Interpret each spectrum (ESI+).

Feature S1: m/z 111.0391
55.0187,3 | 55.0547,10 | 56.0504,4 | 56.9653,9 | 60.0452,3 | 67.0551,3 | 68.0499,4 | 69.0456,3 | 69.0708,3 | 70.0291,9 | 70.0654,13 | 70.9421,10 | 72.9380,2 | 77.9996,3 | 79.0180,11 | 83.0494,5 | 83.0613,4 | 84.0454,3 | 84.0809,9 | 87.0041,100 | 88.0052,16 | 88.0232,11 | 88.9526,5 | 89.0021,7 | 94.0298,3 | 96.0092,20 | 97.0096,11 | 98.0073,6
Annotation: No formula scored well. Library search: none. Retention time: 64 s.

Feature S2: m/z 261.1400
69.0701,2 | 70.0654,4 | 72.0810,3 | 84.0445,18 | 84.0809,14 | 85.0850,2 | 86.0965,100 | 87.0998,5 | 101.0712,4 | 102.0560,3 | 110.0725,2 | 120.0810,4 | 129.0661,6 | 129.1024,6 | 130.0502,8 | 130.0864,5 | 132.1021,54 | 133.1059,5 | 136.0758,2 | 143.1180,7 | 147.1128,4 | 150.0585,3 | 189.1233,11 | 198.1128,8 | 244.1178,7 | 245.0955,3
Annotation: Small ions: 86.0965 C5H12N+, 84.0809 C5H10N+, 84.0445 C4H6NO+. Often a marker: 86.0965 (leucine or isoleucine immonium), 84.0445 (glutamate or glutamine fragment); isomers are possible. No formula scored well. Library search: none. Retention time: 65 s.

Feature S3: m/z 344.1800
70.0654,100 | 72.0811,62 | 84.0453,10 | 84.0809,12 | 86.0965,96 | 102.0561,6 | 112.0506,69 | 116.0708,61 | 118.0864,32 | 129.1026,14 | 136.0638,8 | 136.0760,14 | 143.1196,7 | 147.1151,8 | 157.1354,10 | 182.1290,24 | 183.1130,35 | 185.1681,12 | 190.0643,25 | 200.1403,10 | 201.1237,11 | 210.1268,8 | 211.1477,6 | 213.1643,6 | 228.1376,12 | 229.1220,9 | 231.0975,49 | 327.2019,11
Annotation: Tentatively Leu-Asp-Pro, CC(C)CC(N)C(=O)NC(CC(=O)O)C(=O)N1CCCC1C(=O)O or a related isomer (C15H25N3O6, [M+H]+). (p = 0.52). Retention time: 53 s.
Candidates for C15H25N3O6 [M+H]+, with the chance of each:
Leu-Asp-Pro, CC(C)CC(N)C(=O)NC(CC(=O)O)C(=O)N1CCCC1C(=O)O: 18%
Ile-Asp-Pro, CCC(C)C(N)C(=O)NC(CC(=O)O)C(=O)N1CCCC1C(=O)O: 8%
other: 74%
Fragment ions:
70.0654 = C4H8N+
72.0811 = C4H10N+
84.0453 = C4H6NO+
84.0809 = C5H10N+
86.0965 = C5H12N+
102.0561 = C4H8NO2+
112.0506 = C4H6N3O+
116.0708 = C5H10NO2+
118.0864 = C5H12NO2+
129.1026 = C6H13N2O+
136.0760 = C8H10NO+
182.1290 = C9H16N3O+
183.1130 = C9H15N2O2+
200.1403 = C9H18N3O2+
201.1237 = C9H17N2O3+
231.0975 = C9H15N2O5+

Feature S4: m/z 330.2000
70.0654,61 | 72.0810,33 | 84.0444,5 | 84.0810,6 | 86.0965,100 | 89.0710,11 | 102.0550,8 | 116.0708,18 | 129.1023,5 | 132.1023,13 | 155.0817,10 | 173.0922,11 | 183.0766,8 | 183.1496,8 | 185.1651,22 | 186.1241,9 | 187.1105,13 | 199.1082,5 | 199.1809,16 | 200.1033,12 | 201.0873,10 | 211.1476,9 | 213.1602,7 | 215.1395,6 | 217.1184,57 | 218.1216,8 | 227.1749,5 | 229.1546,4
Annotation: Likely formula C15H27N3O5 ([M+H]+, ion C15H28N3O5+). (p = 0.84). Retention time: 62 s.
Fragment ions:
70.0654 = C4H8N+
72.0810 = C4H10N+
84.0444 = C4H6NO+
84.0810 = C5H10N+
86.0965 = C5H12N+
89.0710 = C3H9N2O+
102.0550 = C4H8NO2+
116.0708 = C5H10NO2+
129.1023 = C6H13N2O+
132.1023 = C6H14NO2+
155.0817 = C7H11N2O2+
173.0922 = C7H13N2O3+
183.0766 = C8H11N2O3+
183.1496 = C10H19N2O+
185.1651 = C10H21N2O+
186.1241 = C8H16N3O2+
187.1105 = C13H15O+
199.1082 = C9H15N2O3+
199.1809 = C11H23N2O+
200.1033 = C8H14N3O3+
201.0873 = C8H13N2O4+
213.1602 = C11H21N2O2+
215.1395 = C10H19N2O3+
217.1184 = C9H17N2O4+
227.1749 = C12H23N2O2+
229.1546 = C11H21N2O3+

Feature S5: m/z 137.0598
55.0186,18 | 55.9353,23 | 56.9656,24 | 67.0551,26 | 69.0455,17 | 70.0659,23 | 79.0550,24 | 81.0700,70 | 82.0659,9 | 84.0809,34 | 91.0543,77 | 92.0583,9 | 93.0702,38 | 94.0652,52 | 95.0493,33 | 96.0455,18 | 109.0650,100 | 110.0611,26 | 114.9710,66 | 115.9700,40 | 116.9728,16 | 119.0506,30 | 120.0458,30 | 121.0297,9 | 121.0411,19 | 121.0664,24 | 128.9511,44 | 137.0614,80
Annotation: Precursor loses CO to 109.0650, C2H2O to 95.0493, CO2 to 93.0702, CH2O2 to 91.0543. Small ions: 96.0455 C5H6NO+, 93.0702 C7H9+, 91.0543 C7H7+, 81.0700 C6H9+, 79.0550 C6H7+, 69.0455 C3H5N2+, 67.0551 C5H7+, 55.0186 C3H3O+. Often a marker: 91.0543 (benzyl or tropylium); isomers are possible. No formula scored well. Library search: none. Retention time: 66 s.

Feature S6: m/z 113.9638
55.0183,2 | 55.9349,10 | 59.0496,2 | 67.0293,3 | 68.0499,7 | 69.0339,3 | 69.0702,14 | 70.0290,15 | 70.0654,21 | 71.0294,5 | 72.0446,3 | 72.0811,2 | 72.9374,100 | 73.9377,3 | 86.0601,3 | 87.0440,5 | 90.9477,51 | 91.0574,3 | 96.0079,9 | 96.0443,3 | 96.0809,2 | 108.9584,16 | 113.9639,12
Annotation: Probably not a sample metabolite as such: iron adduct ion, FeC2H4NO+. (p = 0.97). Retention time: 53 s.

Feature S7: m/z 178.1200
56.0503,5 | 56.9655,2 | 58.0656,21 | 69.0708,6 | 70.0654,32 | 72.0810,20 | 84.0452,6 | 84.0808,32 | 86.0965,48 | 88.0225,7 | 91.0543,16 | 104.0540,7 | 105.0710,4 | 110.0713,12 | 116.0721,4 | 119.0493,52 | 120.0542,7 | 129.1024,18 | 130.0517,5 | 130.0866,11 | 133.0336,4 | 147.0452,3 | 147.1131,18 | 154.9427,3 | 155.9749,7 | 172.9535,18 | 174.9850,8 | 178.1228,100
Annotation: Likely formula C11H15NO ([M+H]+, ion C11H16NO+). (p = 0.86). Retention time: 56 s.
Fragment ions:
56.0503 = C3H6N+
58.0656 = C3H8N+
69.0708 = C5H9+
70.0654 = C4H8N+
72.0810 = C4H10N+
84.0452 = C4H6NO+ loss of C7H10
84.0808 = C5H10N+ loss of C6H6O
86.0965 = C5H12N+ loss of C6H4O
91.0543 = C7H7+ loss of C4H9NO
105.0710 = C8H9+ loss of C3H7NO
119.0493 = C8H7O+ loss of C3H9N
178.1228 = C11H16NO+ precursor

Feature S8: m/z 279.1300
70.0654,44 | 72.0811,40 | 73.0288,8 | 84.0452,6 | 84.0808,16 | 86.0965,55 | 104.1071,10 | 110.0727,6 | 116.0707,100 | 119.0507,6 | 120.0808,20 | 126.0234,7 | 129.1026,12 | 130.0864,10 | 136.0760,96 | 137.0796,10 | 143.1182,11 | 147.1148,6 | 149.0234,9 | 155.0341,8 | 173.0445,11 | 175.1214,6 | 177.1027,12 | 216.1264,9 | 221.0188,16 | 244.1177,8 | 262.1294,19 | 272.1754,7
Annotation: Small ions: 120.0808 C8H10N+, 116.0707 C5H10NO2+, 104.1071 C5H14NO+, 86.0965 C5H12N+, 84.0808 C5H10N+, 84.0452 C4H6NO+, 73.0288 C3H5O2+, 72.0811 C4H10N+, 70.0654 C4H8N+. Often a marker: 120.0808 (phenylalanine immonium), 86.0965 (leucine or isoleucine immonium), 84.0808 (lysine or pipecolate immonium); isomers are possible. Formula candidates: C9H19N4O6+ (score 0.21, explains 84%). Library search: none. Retention time: 54 s.

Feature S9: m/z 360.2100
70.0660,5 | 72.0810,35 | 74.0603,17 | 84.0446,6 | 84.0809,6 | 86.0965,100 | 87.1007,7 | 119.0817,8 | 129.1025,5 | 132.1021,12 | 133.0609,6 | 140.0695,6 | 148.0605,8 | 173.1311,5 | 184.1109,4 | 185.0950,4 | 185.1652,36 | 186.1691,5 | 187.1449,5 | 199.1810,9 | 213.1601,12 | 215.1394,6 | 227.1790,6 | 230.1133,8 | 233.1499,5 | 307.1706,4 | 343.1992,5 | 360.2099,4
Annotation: Tentatively Leu-Val-Glu, CC(C)CC(N)C(=O)NC(C(=O)NC(CCC(=O)O)C(=O)O)C(C)C or a related isomer (C16H29N3O6, [M+H]+). Likely class: Polypeptides. (p = 0.51). Retention time: 56 s.
Candidates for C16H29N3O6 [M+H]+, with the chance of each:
Leu-Val-Glu, CC(C)CC(N)C(=O)NC(C(=O)NC(CCC(=O)O)C(=O)O)C(C)C: 8%
Val-Leu-Glu, CC(C)CC(NC(=O)C(N)C(C)C)C(=O)NC(CCC(=O)O)C(=O)O: 6%
other: 86%
Fragment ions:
70.0660 = C4H8N+
72.0810 = C4H10N+
74.0603 = C3H8NO+
84.0446 = C4H6NO+
84.0809 = C5H10N+
86.0965 = C5H12N+
119.0817 = C4H11N2O2+
129.1025 = C6H13N2O+
132.1021 = C6H14NO2+
133.0609 = C4H9N2O3+
140.0695 = C7H10NO2+
148.0605 = C5H10NO4+
185.1652 = C10H21N2O+
187.1449 = C9H19N2O2+
199.1810 = C11H23N2O+
213.1601 = C11H21N2O2+
215.1394 = C10H19N2O3+
230.1133 = C9H16N3O4+
233.1499 = C10H21N2O4+
360.2099 = C16H30N3O6+ precursor

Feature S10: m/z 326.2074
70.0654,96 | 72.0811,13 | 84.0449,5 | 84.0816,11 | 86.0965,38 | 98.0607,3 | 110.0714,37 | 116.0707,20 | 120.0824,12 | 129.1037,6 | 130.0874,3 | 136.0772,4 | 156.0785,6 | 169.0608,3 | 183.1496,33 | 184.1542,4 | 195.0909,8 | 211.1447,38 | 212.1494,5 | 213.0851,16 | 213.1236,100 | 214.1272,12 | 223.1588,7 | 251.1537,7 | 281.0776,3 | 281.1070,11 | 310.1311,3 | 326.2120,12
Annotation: Tentatively Ile-Pro-Pro, CCC(C)C(N)C(=O)N1CCCC1C(=O)N1CCCC1C(=O)O or a related isomer (C16H27N3O4, [M+H]+). (p = 0.54). Retention time: 61 s.
Candidates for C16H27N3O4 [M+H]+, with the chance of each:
Ile-Pro-Pro, CCC(C)C(N)C(=O)N1CCCC1C(=O)N1CCCC1C(=O)O: 54%
Leu-Pro-Pro, CC(C)CC(N)C(=O)N1CCCC1C(=O)N1CCCC1C(=O)O: 13%
other: 33%
Fragment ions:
70.0654 = C4H8N+
72.0811 = C4H10N+
84.0449 = C4H6NO+
84.0816 = C5H10N+
86.0965 = C5H12N+
110.0714 = C5H8N3+
116.0707 = C5H10NO2+
183.1496 = C10H19N2O+
195.0909 = C13H11N2+
211.1447 = C11H19N2O2+
213.1236 = C10H17N2O3+

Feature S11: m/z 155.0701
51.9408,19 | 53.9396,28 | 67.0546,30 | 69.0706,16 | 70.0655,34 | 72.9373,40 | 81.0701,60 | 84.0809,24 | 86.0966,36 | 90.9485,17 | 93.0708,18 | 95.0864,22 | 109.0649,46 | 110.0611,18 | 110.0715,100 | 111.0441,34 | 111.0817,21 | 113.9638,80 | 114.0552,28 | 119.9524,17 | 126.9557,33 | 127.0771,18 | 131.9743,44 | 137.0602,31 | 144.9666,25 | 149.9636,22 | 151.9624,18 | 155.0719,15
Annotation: Precursor loses H2O to 137.0602, CH2O2 to 109.0649, C2H2O3 to 81.0701, C3H2O3 to 69.0706. Small ions: 114.0552 C5H8NO2+, 111.0817 C7H11O+, 110.0611 C6H8NO+, 95.0864 C7H11+, 93.0708 C7H9+, 81.0701 C6H9+, 69.0706 C5H9+, 67.0546 C5H7+. No formula scored well. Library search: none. Retention time: 65 s.

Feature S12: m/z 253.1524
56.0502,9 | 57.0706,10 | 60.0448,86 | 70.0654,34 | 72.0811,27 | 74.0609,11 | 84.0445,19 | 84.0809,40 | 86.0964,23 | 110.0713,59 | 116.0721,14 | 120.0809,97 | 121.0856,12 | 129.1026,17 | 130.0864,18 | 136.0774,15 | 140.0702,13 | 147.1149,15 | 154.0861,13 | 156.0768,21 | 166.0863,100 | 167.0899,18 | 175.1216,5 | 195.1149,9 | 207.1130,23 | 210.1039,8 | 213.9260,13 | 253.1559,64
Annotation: Small ions: 86.0964 C5H12N+, 84.0809 C5H10N+, 84.0445 C4H6NO+, 74.0609 C3H8NO+, 72.0811 C4H10N+, 70.0654 C4H8N+, 60.0448 C2H6NO+, 57.0706 C4H9+, 56.0502 C3H6N+. Often a marker: 86.0964 (leucine or isoleucine immonium), 84.0809 (lysine or pipecolate immonium), 84.0445 (glutamate or glutamine fragment); isomers are possible. No formula scored well. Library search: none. Retention time: 58 s.

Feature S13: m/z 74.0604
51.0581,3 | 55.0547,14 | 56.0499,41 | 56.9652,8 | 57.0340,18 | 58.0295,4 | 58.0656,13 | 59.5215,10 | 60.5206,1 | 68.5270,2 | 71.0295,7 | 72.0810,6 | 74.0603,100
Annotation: Composition C3H8NO+; not identified further. Possibly formed in the source. (p = 1.00). Retention time: 66 s.
Fragment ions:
56.0499 = C3H6N+ loss of H2O
57.0340 = C3H5O+ loss of NH3
58.0295 = C2H4NO+ loss of CH4
74.0603 = C3H8NO+ precursor

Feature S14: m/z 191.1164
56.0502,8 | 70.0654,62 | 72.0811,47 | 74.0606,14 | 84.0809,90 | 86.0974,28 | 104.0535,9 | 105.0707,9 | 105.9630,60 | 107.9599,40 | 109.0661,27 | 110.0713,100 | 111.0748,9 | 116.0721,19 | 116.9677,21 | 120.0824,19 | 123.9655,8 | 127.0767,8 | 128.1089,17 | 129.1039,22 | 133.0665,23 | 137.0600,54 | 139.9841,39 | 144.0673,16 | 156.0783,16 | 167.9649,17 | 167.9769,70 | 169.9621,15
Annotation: Best ion formula, uncertain: C11H15N2O+. This ion alone may not settle the call. Much of the strong signal is not assigned to this ion. Retention time: 60 s.

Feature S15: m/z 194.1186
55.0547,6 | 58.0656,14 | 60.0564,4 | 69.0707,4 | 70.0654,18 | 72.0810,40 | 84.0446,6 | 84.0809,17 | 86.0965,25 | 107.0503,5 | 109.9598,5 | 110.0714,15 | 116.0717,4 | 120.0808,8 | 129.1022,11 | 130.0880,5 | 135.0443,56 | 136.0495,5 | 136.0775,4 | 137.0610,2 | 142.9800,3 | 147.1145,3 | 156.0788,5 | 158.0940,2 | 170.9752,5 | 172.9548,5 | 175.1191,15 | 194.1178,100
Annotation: Best ion formula, uncertain: C11H16NO2+. (p = 0.51). Retention time: 58 s.
Fragment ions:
55.0547 = C4H7+
58.0656 = C3H8N+
69.0707 = C5H9+
70.0654 = C4H8N+
72.0810 = C4H10N+
84.0446 = C4H6NO+
84.0809 = C5H10N+
86.0965 = C5H12N+
107.0503 = C7H7O+ loss of C4H9NO
116.0717 = C5H10NO2+ loss of C6H6
120.0808 = C8H10N+ loss of C3H6O2
135.0443 = C8H7O2+ loss of C3H9N
194.1178 = C11H16NO2+ precursor

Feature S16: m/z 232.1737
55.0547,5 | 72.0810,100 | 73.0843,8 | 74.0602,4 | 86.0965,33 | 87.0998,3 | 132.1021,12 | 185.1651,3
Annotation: Small ions: 86.0965 C5H12N+, 72.0810 C4H10N+. Often a marker: 86.0965 (leucine or isoleucine immonium); isomers are possible. Formula candidates: C12H26NOS+ (score 0.48, explains 68%). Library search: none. Retention time: 60 s.

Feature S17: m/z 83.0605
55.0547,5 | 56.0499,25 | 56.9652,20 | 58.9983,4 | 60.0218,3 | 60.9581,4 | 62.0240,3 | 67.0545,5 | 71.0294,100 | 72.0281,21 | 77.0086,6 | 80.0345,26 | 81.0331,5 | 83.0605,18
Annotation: Best ion formula, uncertain: C4H7N2+. A better scan would help confirm this. Much of the strong signal is not assigned to this ion. Retention time: 58 s.

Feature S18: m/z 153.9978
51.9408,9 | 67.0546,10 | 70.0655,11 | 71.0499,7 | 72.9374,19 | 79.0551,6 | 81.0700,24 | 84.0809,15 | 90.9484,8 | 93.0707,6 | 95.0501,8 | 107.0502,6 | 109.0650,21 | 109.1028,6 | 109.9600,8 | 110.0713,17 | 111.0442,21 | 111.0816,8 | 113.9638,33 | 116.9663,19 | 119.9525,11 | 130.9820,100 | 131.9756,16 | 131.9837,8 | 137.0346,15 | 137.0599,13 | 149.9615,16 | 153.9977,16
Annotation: Reads as inorganic or metal-containing ion. (p = 0.80). Retention time: 56 s.

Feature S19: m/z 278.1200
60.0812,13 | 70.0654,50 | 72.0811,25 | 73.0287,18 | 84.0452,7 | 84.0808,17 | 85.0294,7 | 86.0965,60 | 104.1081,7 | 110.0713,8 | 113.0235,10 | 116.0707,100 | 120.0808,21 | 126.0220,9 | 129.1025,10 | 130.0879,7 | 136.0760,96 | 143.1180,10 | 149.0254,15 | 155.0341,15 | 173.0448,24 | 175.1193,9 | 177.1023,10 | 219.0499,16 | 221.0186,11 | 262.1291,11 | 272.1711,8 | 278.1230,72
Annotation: Small ions: 120.0808 C8H10N+, 116.0707 C5H10NO2+, 104.1081 C5H14NO+, 86.0965 C5H12N+, 85.0294 C4H5O2+, 84.0808 C5H10N+, 84.0452 C4H6NO+, 73.0287 C3H5O2+, 72.0811 C4H10N+, 70.0654 C4H8N+, 60.0812 C3H10N+. Often a marker: 120.0808 (phenylalanine immonium), 86.0965 (leucine or isoleucine immonium), 84.0808 (lysine or pipecolate immonium); isomers are possible. No formula scored well. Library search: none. Retention time: 55 s.

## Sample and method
Organism or sample type: Mus musculus
Instrument: Q Exactive
Method: RPLC positive mode Q Exactive
Genotype: Ldlr knockout
Time: age 15.5 weeks
Health: obstructive sleep apnea model
Treatment: intermittent hypoxia and hypercapnia
Material: feces
Medium: high-fat diet
Title: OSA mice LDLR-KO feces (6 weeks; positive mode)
